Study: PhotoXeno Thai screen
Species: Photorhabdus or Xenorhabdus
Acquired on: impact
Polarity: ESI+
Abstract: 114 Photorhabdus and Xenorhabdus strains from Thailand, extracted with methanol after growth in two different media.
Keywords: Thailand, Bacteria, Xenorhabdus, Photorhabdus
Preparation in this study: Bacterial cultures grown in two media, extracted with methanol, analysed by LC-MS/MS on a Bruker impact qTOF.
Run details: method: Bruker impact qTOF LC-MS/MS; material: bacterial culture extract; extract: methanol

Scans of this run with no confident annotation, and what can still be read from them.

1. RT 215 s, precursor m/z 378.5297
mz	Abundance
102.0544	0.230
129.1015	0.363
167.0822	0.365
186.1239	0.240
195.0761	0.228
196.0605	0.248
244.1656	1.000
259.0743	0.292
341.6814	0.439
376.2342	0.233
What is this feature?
Small ions: 102.0544 C4H8NO2+. No confident formula. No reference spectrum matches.

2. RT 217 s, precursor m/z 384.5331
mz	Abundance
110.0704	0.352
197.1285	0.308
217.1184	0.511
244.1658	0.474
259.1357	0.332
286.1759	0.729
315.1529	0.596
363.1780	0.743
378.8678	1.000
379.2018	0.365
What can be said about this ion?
No confident formula. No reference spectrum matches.

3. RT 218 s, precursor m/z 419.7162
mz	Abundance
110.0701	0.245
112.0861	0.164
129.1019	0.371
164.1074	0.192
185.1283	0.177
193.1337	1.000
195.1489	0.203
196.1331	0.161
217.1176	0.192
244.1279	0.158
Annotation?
No confident formula. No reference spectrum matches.

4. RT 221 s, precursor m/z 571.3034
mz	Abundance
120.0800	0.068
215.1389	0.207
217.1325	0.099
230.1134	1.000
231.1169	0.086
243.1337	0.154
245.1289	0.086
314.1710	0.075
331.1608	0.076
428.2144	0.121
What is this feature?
[M+H]+ of C25H42N6O9; a weak lead is CCC(C)C(NC(=O)C(N)CCC(=O)O)C(=O)NC(C(=O)N1CCCC1C(=O)NC(CC(N)=O)C(=O)O)C(C)C or something close to it. (p = 0.51).
Assigned peaks: 230.1134 C9H16N3O4+; 217.1325 C13H17N2O+; 215.1389 C10H19N2O3+
Candidates for C25H42N6O9 [M+H]+, with the chance of each: CCC(C)C(NC(=O)C(N)CCC(=O)O)C(=O)NC(C(=O)N1CCCC1C(=O)NC(CC(N)=O)C(=O)O)C(C)C: 13%; none of these: 87%

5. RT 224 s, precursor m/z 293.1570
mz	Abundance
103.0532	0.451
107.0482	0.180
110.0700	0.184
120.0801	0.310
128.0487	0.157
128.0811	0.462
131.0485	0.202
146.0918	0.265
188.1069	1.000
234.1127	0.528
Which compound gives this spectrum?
Likely formula C14H20N4O3 ([M+H]+, ion C14H21N4O3+). Likely class: Carboxylic acids and derivatives. (p = 0.81).
Assigned peaks: 234.1127 C13H16NO3+; 188.1069 C12H14NO+; 146.0918 C5H12N3O2+; 131.0485 C9H7O+; 128.0811 C5H10N3O+; 128.0487 C9H6N+; 110.0700 C5H8N3+; 107.0482 C7H7O+; 103.0532 C8H7+
Candidates for C14H20N4O3 [M+H]+, with the chance of each: N=C(N)NCCCC(=O)NC(Cc1ccccc1)C(=O)O (in silico): 16%; none of these: 84%

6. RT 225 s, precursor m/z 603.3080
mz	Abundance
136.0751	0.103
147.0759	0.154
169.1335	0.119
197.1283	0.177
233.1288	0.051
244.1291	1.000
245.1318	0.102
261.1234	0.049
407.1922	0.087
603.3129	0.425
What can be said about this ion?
Likely CC(C)C(N)C(=O)N1CCCC1C(=O)NC(Cc1ccc(O)cc1)C(=O)N1CCCC1C(=O)NC(CCC(N)=O)C(=O)O or a close isomer (C29H42N6O8, [M+H]+). Likely class: Polypeptides. (p = 0.78).
Assigned peaks: 603.3129 C29H43N6O8+ precursor; 197.1283 C10H17N2O2+; 169.1335 C9H17N2O+; 147.0759 C5H11N2O3+; 136.0751 C8H10NO+
Candidates for C29H42N6O8 [M+H]+, with the chance of each: CC(C)C(N)C(=O)N1CCCC1C(=O)NC(Cc1ccc(O)cc1)C(=O)N1CCCC1C(=O)NC(CCC(N)=O)C(=O)O: 78%; none of these: 22%

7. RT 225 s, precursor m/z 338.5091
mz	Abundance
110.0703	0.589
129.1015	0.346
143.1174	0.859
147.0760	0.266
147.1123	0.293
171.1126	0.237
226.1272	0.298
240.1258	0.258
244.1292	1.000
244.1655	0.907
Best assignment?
No confident formula. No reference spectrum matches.

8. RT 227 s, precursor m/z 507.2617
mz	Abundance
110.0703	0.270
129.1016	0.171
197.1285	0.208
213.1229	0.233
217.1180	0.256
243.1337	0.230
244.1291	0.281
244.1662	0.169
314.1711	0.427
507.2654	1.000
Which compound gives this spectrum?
No confident formula. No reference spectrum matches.

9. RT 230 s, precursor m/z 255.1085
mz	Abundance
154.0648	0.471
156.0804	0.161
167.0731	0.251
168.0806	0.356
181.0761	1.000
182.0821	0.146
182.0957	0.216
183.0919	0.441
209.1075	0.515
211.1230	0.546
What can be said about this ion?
Likely formula C15H14N2O2 ([M+H]+, ion C15H15N2O2+). (p = 0.77).
Assigned peaks: 211.1230 C14H15N2+; 209.1075 C14H13N2+; 183.0919 C12H11N2+; 182.0957 C13H12N+; 181.0761 C12H9N2+; 168.0806 C12H10N+; 156.0804 C11H10N+; 154.0648 C11H8N+

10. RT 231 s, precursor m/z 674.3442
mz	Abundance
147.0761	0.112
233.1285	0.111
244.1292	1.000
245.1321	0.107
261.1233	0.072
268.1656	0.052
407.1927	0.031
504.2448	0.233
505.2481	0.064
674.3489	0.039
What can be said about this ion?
[M+H]+ of C32H47N7O9; a weak lead is CC(N)C(=O)NC(C(=O)N1CCCC1C(=O)NC(Cc1ccc(O)cc1)C(=O)N1CCCC1C(=O)NC(CCC(N)=O)C(=O)O)C(C)C or something close to it. (p = 0.51).
Assigned peaks: 674.3489 C32H48N7O9+ precursor; 147.0761 C5H11N2O3+
Candidates for C32H47N7O9 [M+H]+, with the chance of each: CC(N)C(=O)NC(C(=O)N1CCCC1C(=O)NC(Cc1ccc(O)cc1)C(=O)N1CCCC1C(=O)NC(CCC(N)=O)C(=O)O)C(C)C: 51%; none of these: 49%

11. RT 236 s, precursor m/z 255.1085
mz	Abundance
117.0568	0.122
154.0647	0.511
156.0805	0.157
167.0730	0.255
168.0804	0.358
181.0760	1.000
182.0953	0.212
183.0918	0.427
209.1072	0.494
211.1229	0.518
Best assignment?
Likely formula C15H14N2O2 ([M+H]+, ion C15H15N2O2+). (p = 0.77).
Assigned peaks: 211.1229 C14H15N2+; 209.1072 C14H13N2+; 183.0918 C12H11N2+; 182.0953 C13H12N+; 181.0760 C12H9N2+; 168.0804 C12H10N+; 156.0805 C11H10N+; 154.0647 C11H8N+

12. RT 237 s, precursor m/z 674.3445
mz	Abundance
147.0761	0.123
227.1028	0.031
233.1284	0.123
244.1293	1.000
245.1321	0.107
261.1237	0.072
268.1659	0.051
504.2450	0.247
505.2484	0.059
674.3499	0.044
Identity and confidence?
[M+H]+ of C32H47N7O9; a weak lead is CC(N)C(=O)NC(C(=O)N1CCCC1C(=O)NC(Cc1ccc(O)cc1)C(=O)N1CCCC1C(=O)NC(CCC(N)=O)C(=O)O)C(C)C or something close to it. (p = 0.51).
Assigned peaks: 674.3499 C32H48N7O9+ precursor; 147.0761 C5H11N2O3+
Candidates for C32H47N7O9 [M+H]+, with the chance of each: CC(N)C(=O)NC(C(=O)N1CCCC1C(=O)NC(Cc1ccc(O)cc1)C(=O)N1CCCC1C(=O)NC(CCC(N)=O)C(=O)O)C(C)C: 51%; none of these: 49%

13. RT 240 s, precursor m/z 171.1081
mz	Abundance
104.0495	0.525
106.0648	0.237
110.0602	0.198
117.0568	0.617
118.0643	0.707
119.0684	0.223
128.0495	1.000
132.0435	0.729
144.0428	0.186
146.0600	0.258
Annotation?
No confident formula. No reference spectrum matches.

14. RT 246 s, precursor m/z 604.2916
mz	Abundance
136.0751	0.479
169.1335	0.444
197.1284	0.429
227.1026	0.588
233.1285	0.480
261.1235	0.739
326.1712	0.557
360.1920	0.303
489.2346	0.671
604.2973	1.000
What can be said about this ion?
Likely beta-casochemotide-1, CC(C)C(NC(=O)C1CCCN1C(=O)C(N)Cc1ccc(O)cc1)C(=O)NC(CCC(=O)O)C(=O)N1CCCC1C(=O)O or a close isomer (C29H41N5O9, [M+H]+). Likely class: Polypeptides. (p = 0.74).
Assigned peaks: 604.2973 C29H42N5O9+ precursor; 489.2346 C24H33N4O7+; 227.1026 C10H15N2O4+; 197.1284 C10H17N2O2+; 169.1335 C9H17N2O+; 136.0751 C8H10NO+
Candidates for C29H41N5O9 [M+H]+, with the chance of each: beta-casochemotide-1, CC(C)C(NC(=O)C1CCCN1C(=O)C(N)Cc1ccc(O)cc1)C(=O)NC(CCC(=O)O)C(=O)N1CCCC1C(=O)O: 74%; none of these: 26%

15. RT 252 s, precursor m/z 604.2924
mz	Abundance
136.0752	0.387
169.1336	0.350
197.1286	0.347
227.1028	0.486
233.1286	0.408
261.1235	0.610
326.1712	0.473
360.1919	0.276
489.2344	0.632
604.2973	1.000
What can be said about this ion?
Likely beta-casochemotide-1, CC(C)C(NC(=O)C1CCCN1C(=O)C(N)Cc1ccc(O)cc1)C(=O)NC(CCC(=O)O)C(=O)N1CCCC1C(=O)O or a close isomer (C29H41N5O9, [M+H]+). Likely class: Polypeptides. (p = 0.74).
Assigned peaks: 604.2973 C29H42N5O9+ precursor; 489.2344 C24H33N4O7+; 197.1286 C10H17N2O2+; 169.1336 C9H17N2O+; 136.0752 C8H10NO+
Candidates for C29H41N5O9 [M+H]+, with the chance of each: beta-casochemotide-1, CC(C)C(NC(=O)C1CCCN1C(=O)C(N)Cc1ccc(O)cc1)C(=O)NC(CCC(=O)O)C(=O)N1CCCC1C(=O)O: 74%; none of these: 26%

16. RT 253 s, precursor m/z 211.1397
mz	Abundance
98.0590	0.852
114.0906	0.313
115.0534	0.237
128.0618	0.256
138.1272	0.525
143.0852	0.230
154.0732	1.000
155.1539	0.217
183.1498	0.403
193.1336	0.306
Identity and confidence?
Small ions: 155.1539 C9H19N2+. No confident formula. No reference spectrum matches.

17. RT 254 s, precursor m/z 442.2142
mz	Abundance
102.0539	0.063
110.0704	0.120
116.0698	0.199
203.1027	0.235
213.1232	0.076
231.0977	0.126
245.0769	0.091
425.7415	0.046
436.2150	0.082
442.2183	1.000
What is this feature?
Small ions: 116.0698 C5H10NO2+, 102.0539 C4H8NO2+. Candidate ion formulas, none certain: C24H32N3O3S+ 0.14. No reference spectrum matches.

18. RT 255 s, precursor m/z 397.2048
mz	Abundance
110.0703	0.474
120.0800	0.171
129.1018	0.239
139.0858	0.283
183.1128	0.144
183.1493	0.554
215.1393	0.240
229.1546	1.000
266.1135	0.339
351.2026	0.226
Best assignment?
Likely formula C18H28N4O6 ([M+H]+, ion C18H29N4O6+). (p = 0.72).
Assigned peaks: 351.2026 C17H27N4O4+; 183.1493 C10H19N2O+; 183.1128 C9H15N2O2+; 139.0858 C7H11N2O+; 129.1018 C6H13N2O+; 110.0703 C5H8N3+

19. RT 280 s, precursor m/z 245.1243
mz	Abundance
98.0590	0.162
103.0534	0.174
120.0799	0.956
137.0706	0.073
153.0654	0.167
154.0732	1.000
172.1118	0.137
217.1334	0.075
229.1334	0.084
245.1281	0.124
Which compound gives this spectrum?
Likely cyclo(L-Phe-D-Pro), O=C1NC(Cc2ccccc2)C(=O)N2CCCC12 or a close isomer (C14H16N2O2, [M+H]+). (p = 0.83).
Assigned peaks: 245.1281 C14H17N2O2+ precursor; 217.1334 C13H17N2O+; 172.1118 C12H14N+; 153.0654 C7H9N2O2+; 137.0706 C7H9N2O+; 103.0534 C8H7+; 98.0590 C5H8NO+
Candidates for C14H16N2O2 [M+H]+, with the chance of each: cyclo(L-Phe-D-Pro), O=C1NC(Cc2ccccc2)C(=O)N2CCCC12: 83%; none of these: 17%

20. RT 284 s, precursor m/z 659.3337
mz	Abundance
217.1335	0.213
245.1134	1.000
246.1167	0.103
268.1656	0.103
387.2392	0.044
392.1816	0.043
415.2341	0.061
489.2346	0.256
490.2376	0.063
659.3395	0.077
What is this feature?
Likely CC(NC(=O)C(N)C(C)C)C(=O)N1CCCC1C(=O)NC(Cc1ccccc1)C(=O)N1CCCC1C(=O)NC(CCC(=O)O)C(=O)O or a close isomer (C32H46N6O9, [M+H]+). (p = 0.80).
Assigned peaks: 659.3395 C32H47N6O9+ precursor; 217.1335 C13H17N2O+
Candidates for C32H46N6O9 [M+H]+, with the chance of each: CC(NC(=O)C(N)C(C)C)C(=O)N1CCCC1C(=O)NC(Cc1ccccc1)C(=O)N1CCCC1C(=O)NC(CCC(=O)O)C(=O)O: 80%; none of these: 20%

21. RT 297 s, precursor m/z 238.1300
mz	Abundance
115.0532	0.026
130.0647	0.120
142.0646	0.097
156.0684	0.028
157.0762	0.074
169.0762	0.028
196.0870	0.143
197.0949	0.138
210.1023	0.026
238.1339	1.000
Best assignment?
Candidate ion formulas, none certain: C15H16N3+ 0.57. Top candidate: [M+H]+ of C15H15N3. Assuming C15H16N3+: fragment formulas: 210.1023 C13H12N3+, 196.0870 C12H10N3+, 169.0762 C11H9N2+, 157.0762 C10H9N2+, 142.0646 C10H8N+, 130.0647 C9H8N+, 115.0532 C9H7+. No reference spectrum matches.

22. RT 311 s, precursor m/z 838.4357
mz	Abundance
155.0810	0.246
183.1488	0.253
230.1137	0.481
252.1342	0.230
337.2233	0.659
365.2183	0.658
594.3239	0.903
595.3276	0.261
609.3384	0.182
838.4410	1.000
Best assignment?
[M+H]+ of C41H59N9O10; a weak lead is CCC(C)C(NC(=O)C1CCCN1C(=O)CNC(=O)C1CCCN1C(=O)C(Cc1ccccc1)NC(=O)C1CCCN1)C(=O)N1CCCC1C(=O)NC(CC(N)=O)C(=O)O or something close to it. Likely class: Peptidomimetics. (p = 0.52).
Assigned peaks: 838.4410 C41H60N9O10+ precursor; 183.1488 C10H19N2O+; 155.0810 C7H11N2O2+
Candidates for C41H59N9O10 [M+H]+, with the chance of each: CCC(C)C(NC(=O)C1CCCN1C(=O)CNC(=O)C1CCCN1C(=O)C(Cc1ccccc1)NC(=O)C1CCCN1)C(=O)N1CCCC1C(=O)NC(CC(N)=O)C(=O)O: 52%; CC(C)CC(NC(=O)C1CCCN1C(=O)CNC(=O)C1CCCN1C(=O)C(Cc1ccccc1)NC(=O)C1CCCN1)C(=O)N1CCCC1C(=O)NC(CC(N)=O)C(=O)O (in silico): 5%; none of these: 43%

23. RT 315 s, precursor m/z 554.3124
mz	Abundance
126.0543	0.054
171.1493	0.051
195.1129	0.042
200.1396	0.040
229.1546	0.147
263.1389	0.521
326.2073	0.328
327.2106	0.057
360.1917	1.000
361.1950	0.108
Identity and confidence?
Likely formula C26H43N5O8 ([M+H]+, ion C26H44N5O8+). Likely class: Polypeptides. This scan alone may not settle the call. (p = 0.86).
Assigned peaks: 229.1546 C11H21N2O3+; 195.1129 C10H15N2O2+; 171.1493 C9H19N2O+; 126.0543 C6H8NO2+
Candidates for C26H43N5O8 [M+H]+, with the chance of each: CCC(C)C(NC(=O)C1CCCN1C(=O)C1CCCN1C(=O)C(NC(=O)C(N)CC(=O)O)C(C)CC)C(=O)O (in silico): 7%; CCC(C)C(NC(=O)C(N)CC(=O)O)C(=O)N1CCCC1C(=O)N1CCCC1C(=O)NC(CC(C)C)C(=O)O (in silico): 3%; none of these: 90%

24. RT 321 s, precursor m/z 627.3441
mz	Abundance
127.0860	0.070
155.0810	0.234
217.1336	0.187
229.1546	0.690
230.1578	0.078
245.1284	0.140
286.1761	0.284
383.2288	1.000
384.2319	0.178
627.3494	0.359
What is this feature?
Likely Isoleucine, L-prolyl-phenylalanyl-prolylglycyl-prolyl-, CCC(C)C(NC(=O)C1CCCN1C(=O)CNC(=O)C1CCCN1C(=O)C(Cc1ccccc1)NC(=O)C1CCCN1)C(=O)O or a close isomer (C32H46N6O7, [M+H]+). Likely class: Polypeptides. (p = 0.72).
Assigned peaks: 627.3494 C32H47N6O7+ precursor; 229.1546 C11H21N2O3+; 217.1336 C13H17N2O+; 155.0810 C7H11N2O2+; 127.0860 C6H11N2O+
Candidates for C32H46N6O7 [M+H]+, with the chance of each: Isoleucine, L-prolyl-phenylalanyl-prolylglycyl-prolyl-, CCC(C)C(NC(=O)C1CCCN1C(=O)CNC(=O)C1CCCN1C(=O)C(Cc1ccccc1)NC(=O)C1CCCN1)C(=O)O: 72%; CC(C)CC(NC(=O)C1CCCN1C(=O)CNC(=O)C1CCCN1C(=O)C(Cc1ccccc1)NC(=O)C1CCCN1)C(=O)O (in silico): 3%; none of these: 25%

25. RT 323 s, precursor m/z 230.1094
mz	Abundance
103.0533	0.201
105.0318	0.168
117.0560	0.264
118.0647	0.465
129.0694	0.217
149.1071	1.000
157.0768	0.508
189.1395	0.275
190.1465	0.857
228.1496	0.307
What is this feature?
No confident formula. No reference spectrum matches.

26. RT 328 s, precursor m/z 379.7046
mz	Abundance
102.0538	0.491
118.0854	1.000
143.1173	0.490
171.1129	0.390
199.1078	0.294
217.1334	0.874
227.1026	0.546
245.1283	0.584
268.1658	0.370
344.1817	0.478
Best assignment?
Small ions: 118.0854 C5H12NO2+, 102.0538 C4H8NO2+. No confident formula. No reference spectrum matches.

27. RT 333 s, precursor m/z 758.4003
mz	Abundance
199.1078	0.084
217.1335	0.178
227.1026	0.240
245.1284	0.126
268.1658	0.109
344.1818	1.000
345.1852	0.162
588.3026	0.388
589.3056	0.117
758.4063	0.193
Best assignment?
Likely formula C37H55N7O10 ([M+H]+, ion C37H56N7O10+). Likely class: Carboxylic acids and derivatives. (p = 0.88).
Assigned peaks: 758.4063 C37H56N7O10+ precursor; 217.1335 C13H17N2O+; 199.1078 C9H15N2O3+
Candidates for C37H55N7O10 [M+H]+, with the chance of each: CC(NC(=O)C(N)C(C)C)C(=O)N1CCCC1C(=O)NC(Cc1ccccc1)C(=O)N1CCCC1C(=O)NC(CCC(=O)O)C(=O)NC(C(=O)O)C(C)C (in silico): 22%; none of these: 78%

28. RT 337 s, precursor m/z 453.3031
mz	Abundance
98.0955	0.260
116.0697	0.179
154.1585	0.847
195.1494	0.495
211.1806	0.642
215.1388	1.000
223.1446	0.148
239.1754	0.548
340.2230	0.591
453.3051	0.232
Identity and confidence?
Likely formula C23H40N4O5 ([M+H]+, ion C23H41N4O5+). (p = 0.75).
Assigned peaks: 453.3051 C23H41N4O5+ precursor; 215.1388 C10H19N2O3+; 211.1806 C12H23N2O+; 195.1494 C11H19N2O+; 154.1585 C10H20N+; 116.0697 C5H10NO2+; 98.0955 C6H12N+

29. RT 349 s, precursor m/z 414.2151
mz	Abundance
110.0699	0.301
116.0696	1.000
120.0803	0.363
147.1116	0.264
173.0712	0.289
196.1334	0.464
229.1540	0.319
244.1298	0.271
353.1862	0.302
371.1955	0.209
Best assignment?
Small ions: 116.0696 C5H10NO2+. Candidate ion formulas, none certain: C26H28N3O2+ 0.44. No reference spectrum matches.

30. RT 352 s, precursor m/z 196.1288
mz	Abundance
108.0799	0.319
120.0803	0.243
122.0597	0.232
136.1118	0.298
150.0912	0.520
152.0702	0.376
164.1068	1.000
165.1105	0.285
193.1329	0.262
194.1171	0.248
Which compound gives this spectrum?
No confident formula. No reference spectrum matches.
